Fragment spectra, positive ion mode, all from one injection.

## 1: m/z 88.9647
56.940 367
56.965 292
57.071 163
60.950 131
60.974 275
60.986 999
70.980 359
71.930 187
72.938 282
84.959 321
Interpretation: Likely inorganic or metal-containing ion. Elutes at 19.7 min.

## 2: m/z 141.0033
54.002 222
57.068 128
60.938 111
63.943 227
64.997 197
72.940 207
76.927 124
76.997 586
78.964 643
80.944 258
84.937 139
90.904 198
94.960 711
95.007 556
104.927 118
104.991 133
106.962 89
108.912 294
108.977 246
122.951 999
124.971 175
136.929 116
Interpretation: Mass differences fit CH4O to 108.977, C2H6O to 94.960, C5H8 to 72.940. No confident formula. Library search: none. Elutes at 19.7 min.

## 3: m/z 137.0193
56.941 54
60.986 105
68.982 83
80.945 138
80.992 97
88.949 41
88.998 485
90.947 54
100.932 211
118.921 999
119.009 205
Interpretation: Likely inorganic or metal-containing ion. Elutes at 19.7 min.

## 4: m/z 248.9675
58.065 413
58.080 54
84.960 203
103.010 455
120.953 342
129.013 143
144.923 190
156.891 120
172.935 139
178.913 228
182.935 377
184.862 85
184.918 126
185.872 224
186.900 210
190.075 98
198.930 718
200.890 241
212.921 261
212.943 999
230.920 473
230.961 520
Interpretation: Likely inorganic or metal-containing ion. This scan alone may not settle the call. Elutes at 19.8 min.

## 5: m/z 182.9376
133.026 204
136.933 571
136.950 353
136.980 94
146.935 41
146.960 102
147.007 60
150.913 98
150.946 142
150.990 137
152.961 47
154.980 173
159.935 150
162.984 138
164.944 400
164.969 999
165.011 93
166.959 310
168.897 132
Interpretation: Likely inorganic or metal-containing ion. This scan alone may not settle the call. Elutes at 19.8 min.

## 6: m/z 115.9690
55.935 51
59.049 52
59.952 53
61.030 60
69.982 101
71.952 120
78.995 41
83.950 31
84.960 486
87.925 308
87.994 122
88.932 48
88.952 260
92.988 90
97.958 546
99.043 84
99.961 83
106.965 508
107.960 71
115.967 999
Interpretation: Likely inorganic or metal-containing ion. Elutes at 19.9 min.

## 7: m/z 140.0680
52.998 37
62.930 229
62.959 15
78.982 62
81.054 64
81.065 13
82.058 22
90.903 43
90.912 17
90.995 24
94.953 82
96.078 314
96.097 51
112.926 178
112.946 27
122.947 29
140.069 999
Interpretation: Tentative composition C5H11NNaO2+. This scan alone may not settle the call. Elutes at 19.9 min.

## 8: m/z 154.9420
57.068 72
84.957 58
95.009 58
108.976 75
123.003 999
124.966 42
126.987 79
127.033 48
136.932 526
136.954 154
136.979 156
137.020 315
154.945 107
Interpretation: Likely inorganic or metal-containing ion. This scan alone may not settle the call. Elutes at 19.9 min.

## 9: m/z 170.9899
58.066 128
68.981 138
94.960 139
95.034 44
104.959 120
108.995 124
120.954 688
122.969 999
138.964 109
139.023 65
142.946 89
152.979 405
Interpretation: Likely inorganic or metal-containing ion. Elutes at 19.9 min.

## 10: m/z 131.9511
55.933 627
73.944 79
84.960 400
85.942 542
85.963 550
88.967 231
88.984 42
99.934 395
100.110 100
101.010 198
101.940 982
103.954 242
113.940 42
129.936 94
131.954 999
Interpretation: Likely inorganic or metal-containing ion. Elutes at 19.9 min.

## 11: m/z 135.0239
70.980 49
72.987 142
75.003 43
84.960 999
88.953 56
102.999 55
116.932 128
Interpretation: Likely inorganic or metal-containing ion. Elutes at 20.0 min.

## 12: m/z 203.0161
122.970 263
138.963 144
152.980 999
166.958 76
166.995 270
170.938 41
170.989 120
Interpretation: Likely inorganic or metal-containing ion. Elutes at 20.2 min.

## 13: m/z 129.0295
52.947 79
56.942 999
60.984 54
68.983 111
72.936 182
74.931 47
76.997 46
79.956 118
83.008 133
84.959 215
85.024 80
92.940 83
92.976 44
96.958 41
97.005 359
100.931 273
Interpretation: Likely inorganic or metal-containing ion. This scan alone may not settle the call. Elutes at 20.3 min.

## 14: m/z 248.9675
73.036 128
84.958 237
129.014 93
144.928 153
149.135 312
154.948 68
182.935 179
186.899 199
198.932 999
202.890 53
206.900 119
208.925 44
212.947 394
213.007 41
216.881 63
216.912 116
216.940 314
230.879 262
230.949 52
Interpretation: Likely inorganic or metal-containing ion. This scan alone may not settle the call. Elutes at 20.3 min.

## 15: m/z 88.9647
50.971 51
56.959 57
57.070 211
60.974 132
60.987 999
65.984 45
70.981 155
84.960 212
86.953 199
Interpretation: Likely inorganic or metal-containing ion. Elutes at 20.3 min.

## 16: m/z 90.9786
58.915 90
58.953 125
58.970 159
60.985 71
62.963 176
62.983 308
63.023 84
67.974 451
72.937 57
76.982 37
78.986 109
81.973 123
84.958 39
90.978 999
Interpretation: Likely inorganic or metal-containing ion. Elutes at 20.4 min.

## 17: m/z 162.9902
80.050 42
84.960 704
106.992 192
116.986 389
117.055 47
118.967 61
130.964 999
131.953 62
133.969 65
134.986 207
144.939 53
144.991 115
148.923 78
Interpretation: Likely inorganic or metal-containing ion. Elutes at 20.4 min.

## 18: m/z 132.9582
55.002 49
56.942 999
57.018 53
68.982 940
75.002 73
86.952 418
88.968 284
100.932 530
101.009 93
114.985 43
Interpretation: Likely inorganic or metal-containing ion. Elutes at 20.4 min.

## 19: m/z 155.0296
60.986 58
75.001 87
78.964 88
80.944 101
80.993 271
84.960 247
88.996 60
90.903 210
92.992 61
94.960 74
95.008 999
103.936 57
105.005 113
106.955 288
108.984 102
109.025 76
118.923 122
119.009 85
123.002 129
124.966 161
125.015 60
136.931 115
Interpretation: Mass differences fit CH4O to 123.002, C2H4O2 to 95.008. No confident formula. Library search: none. Elutes at 20.6 min.

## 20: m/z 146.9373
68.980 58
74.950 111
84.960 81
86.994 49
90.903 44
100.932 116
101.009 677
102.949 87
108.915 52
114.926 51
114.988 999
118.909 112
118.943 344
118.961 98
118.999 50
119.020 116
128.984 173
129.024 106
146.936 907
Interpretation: Likely inorganic or metal-containing ion. Elutes at 20.7 min.

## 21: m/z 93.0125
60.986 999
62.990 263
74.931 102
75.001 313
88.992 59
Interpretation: Likely formula CH4N2OS ([M+H]+, ion CH5N2OS+). Elutes at 20.7 min.
Ranked candidates for CH4N2OS [M+H]+: hydroxythiourea, NC(=S)NO: 7% | diazenyl-methyl-oxidosulfanium, C[S+]([O-])N=N: 7% | hydroxy (1E)-N-aminomethanimidothioate, NN=CSO: 4% | hydroxy carbamimidothioate, N=C(N)SO: 3% | methoxysulfanyldiazene, COSN=N: 3% | not listed: 76%

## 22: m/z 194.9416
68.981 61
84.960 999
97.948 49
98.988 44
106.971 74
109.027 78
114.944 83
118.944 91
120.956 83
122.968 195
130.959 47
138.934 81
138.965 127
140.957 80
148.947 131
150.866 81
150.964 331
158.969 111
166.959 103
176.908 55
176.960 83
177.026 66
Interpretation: Likely inorganic or metal-containing ion. This scan alone may not settle the call. Elutes at 20.8 min.

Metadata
MS platform: 6545 Q-TOF LC/MS
Study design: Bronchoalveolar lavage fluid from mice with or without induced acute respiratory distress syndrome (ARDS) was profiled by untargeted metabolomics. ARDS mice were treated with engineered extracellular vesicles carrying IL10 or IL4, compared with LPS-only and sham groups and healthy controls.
Run type: pooled QC
Dataset: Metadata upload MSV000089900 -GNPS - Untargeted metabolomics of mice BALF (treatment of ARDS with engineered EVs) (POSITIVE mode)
